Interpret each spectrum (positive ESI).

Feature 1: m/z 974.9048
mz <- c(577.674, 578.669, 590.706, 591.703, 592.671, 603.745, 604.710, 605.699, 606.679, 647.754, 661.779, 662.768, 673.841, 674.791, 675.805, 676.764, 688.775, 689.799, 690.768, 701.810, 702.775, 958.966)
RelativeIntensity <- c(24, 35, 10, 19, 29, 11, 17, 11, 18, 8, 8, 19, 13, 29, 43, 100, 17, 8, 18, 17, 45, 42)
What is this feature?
Ion formula probably C62H120NO6+. Retention 4407 s.

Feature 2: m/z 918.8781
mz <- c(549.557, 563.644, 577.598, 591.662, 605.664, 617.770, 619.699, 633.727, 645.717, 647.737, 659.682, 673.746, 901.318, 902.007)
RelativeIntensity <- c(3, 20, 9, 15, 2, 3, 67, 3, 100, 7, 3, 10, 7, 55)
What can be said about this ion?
Ion formula probably C59H116NO5+. A better scan would help confirm this. Retention 4410 s.

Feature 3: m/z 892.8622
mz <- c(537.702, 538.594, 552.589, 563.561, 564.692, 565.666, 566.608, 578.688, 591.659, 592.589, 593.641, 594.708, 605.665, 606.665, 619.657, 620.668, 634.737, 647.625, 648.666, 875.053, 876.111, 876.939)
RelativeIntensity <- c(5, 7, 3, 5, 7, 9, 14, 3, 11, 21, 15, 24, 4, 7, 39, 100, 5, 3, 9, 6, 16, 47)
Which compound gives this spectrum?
Ion formula probably C57H114NO5+. Retention 4412 s.

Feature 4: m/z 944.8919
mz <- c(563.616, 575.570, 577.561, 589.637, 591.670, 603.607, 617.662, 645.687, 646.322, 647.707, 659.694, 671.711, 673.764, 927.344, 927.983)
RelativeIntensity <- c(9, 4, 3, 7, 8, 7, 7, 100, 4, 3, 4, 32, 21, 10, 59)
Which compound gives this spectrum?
Ion formula probably C61H118NO5+. A better scan would help confirm this. Retention 4413 s.

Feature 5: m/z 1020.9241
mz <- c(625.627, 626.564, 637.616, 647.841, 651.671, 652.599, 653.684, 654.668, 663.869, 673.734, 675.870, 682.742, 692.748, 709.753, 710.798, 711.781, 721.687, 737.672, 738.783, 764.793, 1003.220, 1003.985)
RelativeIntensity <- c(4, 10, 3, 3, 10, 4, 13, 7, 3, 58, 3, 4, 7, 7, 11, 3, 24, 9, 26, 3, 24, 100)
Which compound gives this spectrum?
Ion formula probably C67H122NO5+. A better scan would help confirm this. Retention 4414 s.

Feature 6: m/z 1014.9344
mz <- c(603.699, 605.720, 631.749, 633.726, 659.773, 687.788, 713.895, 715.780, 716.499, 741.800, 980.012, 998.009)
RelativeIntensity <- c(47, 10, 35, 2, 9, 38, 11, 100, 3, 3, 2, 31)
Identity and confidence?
Ion formula probably C65H124NO6+. A better scan would help confirm this. Retention 4416 s.

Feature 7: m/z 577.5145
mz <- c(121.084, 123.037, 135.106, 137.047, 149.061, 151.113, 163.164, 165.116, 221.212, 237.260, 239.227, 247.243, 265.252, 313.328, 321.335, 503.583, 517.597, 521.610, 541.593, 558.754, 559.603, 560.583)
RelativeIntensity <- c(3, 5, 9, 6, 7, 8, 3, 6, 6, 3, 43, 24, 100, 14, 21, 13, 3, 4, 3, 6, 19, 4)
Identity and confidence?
Composition C37H69O4+; not identified further. Retention 4418 s.

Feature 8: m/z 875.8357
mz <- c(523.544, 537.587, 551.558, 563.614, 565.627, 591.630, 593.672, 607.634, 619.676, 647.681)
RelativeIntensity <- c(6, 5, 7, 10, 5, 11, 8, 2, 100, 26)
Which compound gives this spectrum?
Likely formula C57H110O5 ([M+H]+, ion C57H111O5+). A better scan would help confirm this. (p = 0.87). Retention 4419 s.
Assigned peaks: 523.544 C35H71O2+ | 565.627 C39H81O+ | 619.676 C43H87O+

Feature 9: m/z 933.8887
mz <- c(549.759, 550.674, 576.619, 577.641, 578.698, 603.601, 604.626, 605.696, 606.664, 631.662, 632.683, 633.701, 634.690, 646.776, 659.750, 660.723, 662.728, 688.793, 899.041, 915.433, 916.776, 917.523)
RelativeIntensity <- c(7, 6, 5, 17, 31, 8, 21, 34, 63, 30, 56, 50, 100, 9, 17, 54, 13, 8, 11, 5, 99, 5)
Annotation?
Ion formula probably C59H117N2O5+. A better scan would help confirm this. (p = 0.75). Retention 4422 s.
Assigned peaks: 605.696 C43H89+ | 633.701 C43H89N2+

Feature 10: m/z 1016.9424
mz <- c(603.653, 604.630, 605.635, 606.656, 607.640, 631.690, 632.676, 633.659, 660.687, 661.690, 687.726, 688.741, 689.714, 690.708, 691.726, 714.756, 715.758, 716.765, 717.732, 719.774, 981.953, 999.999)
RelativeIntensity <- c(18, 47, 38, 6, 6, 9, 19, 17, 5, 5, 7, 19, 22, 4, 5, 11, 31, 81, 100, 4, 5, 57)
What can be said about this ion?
Ion formula probably C65H124NO6+. The selected precursor is its M+2 isotope peak. Retention 4424 s.

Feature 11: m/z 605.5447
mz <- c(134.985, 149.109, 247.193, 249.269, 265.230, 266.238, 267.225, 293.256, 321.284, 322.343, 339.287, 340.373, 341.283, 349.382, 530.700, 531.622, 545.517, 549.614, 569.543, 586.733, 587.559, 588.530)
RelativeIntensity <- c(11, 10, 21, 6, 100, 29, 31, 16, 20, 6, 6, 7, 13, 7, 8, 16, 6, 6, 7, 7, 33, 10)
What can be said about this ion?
Composition C39H73O4+; not identified further. A better scan would help confirm this. Retention 4426 s.

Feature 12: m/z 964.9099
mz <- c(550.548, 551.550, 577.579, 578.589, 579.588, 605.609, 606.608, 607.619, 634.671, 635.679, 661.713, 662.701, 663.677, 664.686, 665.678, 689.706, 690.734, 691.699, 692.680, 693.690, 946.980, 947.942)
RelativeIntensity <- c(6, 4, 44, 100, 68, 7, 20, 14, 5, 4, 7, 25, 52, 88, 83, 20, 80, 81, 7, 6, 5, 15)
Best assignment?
Ion formula probably C61H120NO6+. The selected precursor is its M+2 isotope peak. Retention 4428 s.

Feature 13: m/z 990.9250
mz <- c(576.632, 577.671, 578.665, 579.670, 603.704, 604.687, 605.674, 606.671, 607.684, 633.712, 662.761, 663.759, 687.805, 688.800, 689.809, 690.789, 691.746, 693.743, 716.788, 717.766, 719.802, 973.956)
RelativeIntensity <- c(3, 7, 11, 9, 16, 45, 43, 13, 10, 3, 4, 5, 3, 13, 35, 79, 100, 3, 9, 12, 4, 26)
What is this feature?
Ion formula probably C63H122NO6+. The selected precursor is its M+2 isotope peak. Retention 4429 s.

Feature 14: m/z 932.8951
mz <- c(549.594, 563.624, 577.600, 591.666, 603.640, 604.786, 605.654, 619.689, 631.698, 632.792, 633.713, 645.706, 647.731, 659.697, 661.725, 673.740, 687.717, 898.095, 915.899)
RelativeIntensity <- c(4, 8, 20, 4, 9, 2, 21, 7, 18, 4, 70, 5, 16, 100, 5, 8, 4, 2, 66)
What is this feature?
Ion formula probably C60H118NO5+. A better scan would help confirm this. Retention 4430 s.

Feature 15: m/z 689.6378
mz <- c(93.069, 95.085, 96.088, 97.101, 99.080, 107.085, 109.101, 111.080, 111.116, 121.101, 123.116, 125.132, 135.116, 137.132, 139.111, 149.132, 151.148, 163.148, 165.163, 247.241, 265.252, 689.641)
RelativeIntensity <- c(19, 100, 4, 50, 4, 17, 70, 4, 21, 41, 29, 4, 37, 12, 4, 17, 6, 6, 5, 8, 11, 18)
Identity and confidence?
Ion formula probably C45H85O4+. Retention 4430 s.
Assigned peaks: 93.069 C7H9+ | 95.085 C7H11+ | 97.101 C7H13+ | 107.085 C8H11+ | 109.101 C8H13+ | 111.080 C7H11O+ | 111.116 C8H15+ | 121.101 C9H13+ | 123.116 C9H15+ | 125.132 C9H17+ | 135.116 C10H15+ | 137.132 C10H17+ | 139.111 C9H15O+ | 149.132 C11H17+ | 151.148 C11H19+ | 163.148 C12H19+ | 165.163 C12H21+ | 247.241 C18H31+ | 265.252 C18H33O+ | 689.641 C45H85O4+ (precursor)

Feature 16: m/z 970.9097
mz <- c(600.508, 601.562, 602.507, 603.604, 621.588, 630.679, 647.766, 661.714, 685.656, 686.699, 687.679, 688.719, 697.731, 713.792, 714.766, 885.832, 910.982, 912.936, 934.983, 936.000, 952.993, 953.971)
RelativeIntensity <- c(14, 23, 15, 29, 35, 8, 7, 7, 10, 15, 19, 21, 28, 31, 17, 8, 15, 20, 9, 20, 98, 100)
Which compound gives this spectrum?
Ion formula probably C63H120NO5+. A better scan would help confirm this. Retention 4432 s.

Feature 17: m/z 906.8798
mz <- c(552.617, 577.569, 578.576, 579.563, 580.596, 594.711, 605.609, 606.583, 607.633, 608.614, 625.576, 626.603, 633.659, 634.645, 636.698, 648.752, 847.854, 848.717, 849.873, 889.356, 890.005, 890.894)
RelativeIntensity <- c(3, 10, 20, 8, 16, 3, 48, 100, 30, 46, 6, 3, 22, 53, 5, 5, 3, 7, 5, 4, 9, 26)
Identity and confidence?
Ion formula probably C58H116NO5+. Retention 4436 s.

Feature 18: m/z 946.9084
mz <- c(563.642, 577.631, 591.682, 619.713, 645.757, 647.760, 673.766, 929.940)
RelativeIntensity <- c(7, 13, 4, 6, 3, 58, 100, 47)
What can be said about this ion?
Ion formula probably C61H120NO5+. A better scan would help confirm this. Retention 4441 s.

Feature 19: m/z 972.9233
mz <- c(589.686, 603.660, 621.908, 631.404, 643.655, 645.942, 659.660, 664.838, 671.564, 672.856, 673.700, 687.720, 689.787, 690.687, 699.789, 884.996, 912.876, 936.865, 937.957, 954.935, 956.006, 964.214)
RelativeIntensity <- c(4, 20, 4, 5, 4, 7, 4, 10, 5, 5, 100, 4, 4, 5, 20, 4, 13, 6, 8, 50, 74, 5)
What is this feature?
Ion formula probably C63H122NO5+. A better scan would help confirm this. Retention 4442 s.

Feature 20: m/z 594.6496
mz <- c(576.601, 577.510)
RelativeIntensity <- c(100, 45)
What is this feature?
Composition C40H84NO+; not identified further. A better scan would help confirm this. Retention 4444 s.

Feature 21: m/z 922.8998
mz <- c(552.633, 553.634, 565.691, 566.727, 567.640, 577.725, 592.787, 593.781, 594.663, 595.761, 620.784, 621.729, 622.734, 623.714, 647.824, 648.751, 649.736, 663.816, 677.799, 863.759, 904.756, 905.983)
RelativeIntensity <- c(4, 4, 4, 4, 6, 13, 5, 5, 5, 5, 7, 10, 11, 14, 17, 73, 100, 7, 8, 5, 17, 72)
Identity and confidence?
Ion formula probably C59H118NO5+. The selected precursor is its M+2 isotope peak. Retention 4446 s.

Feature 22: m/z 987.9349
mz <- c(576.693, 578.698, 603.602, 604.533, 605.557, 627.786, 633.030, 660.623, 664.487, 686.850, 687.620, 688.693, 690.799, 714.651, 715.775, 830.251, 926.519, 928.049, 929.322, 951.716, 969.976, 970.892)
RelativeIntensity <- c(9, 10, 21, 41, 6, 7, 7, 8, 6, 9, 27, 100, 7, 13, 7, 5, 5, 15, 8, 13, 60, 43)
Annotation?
Ion formula probably C63H123N2O5+. This ion alone may not settle the call. Retention 4447 s.

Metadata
Sample origin: Homo sapiens
Instrument: LTQ Orbitrap Velos
Time: 0 hours
Treatment: MERS-CoV delta35 mutant infection
Material: Calu-3 2B4 cells
Method: lipidomics, positive mode
Data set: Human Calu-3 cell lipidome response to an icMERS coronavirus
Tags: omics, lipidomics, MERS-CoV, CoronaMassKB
